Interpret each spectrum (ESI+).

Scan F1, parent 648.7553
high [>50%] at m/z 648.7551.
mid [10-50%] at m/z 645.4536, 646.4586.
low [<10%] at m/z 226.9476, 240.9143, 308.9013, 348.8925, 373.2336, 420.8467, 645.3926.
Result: Likely inorganic or metal-containing ion. This scan alone may not settle the call. RT = 602 s

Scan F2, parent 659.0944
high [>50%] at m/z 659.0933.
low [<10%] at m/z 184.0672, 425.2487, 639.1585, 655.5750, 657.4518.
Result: Likely inorganic or metal-containing ion. This scan alone may not settle the call. RT = 580 s

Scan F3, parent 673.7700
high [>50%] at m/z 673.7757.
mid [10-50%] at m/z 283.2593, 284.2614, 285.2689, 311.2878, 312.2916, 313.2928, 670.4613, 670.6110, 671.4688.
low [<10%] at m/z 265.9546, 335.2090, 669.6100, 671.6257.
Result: Likely inorganic or metal-containing ion. This scan alone may not settle the call. RT = 580 s

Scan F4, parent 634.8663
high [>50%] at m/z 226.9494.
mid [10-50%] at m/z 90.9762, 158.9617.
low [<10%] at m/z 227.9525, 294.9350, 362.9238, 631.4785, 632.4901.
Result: Likely inorganic or metal-containing ion. RT = 635 s

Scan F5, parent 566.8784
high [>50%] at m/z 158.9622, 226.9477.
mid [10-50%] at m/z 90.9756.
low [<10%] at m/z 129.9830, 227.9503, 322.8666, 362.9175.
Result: Likely inorganic or metal-containing ion. RT = 628 s

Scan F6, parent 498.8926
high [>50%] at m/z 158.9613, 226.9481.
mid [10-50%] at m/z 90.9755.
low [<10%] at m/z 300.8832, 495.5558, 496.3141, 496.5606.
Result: Likely inorganic or metal-containing ion. RT = 600 s

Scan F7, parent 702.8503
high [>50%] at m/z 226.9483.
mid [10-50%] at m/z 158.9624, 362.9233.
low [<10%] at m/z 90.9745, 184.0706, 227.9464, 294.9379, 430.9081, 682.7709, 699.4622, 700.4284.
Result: Reads as salt cluster ion (C7H14O21P2Na9+). RT = 615 s

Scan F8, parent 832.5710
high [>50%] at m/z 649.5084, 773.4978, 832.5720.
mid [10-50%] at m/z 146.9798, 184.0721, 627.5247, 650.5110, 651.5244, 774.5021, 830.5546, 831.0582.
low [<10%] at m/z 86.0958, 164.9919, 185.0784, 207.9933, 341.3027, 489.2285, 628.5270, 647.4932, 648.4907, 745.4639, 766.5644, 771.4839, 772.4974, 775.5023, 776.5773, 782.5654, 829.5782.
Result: Precursor loses C3H9N to 773.4978. RT = 567 s

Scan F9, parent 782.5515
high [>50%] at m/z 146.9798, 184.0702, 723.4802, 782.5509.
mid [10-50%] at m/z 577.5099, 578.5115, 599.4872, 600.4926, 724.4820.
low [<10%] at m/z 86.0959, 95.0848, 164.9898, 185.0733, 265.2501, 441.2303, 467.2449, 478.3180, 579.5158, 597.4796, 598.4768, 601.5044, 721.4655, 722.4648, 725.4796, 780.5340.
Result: Precursor loses C3H9N to 723.4802. RT = 588 s

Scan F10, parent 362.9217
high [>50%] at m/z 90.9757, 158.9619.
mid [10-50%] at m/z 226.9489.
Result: Likely inorganic or metal-containing ion. RT = 624 s

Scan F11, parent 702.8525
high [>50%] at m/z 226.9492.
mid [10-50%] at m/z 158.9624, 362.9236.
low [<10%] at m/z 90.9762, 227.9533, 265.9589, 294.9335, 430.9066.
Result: Reads as salt cluster ion (C7H14O21P2Na9+). RT = 639 s

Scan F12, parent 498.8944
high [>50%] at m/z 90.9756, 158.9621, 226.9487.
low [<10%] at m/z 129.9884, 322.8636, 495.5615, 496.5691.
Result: Likely inorganic or metal-containing ion. RT = 632 s

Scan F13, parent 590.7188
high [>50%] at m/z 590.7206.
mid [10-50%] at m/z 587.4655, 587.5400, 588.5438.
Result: Likely inorganic or metal-containing ion. RT = 564 s

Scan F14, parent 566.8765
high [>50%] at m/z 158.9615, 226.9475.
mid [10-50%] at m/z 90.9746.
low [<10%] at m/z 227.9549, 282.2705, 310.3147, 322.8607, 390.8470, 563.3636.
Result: Likely inorganic or metal-containing ion. RT = 598 s

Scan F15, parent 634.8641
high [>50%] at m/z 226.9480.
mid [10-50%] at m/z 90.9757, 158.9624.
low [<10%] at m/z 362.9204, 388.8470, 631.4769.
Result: Likely inorganic or metal-containing ion. RT = 605 s

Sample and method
Sample origin: Mus musculus
Acquired on: impact
Preparation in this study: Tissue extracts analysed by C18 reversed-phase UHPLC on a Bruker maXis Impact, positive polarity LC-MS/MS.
This injection: method: C18 RP-UHPLC positive maXis Impact; treatment: Trichomonas colonization; material: uterus
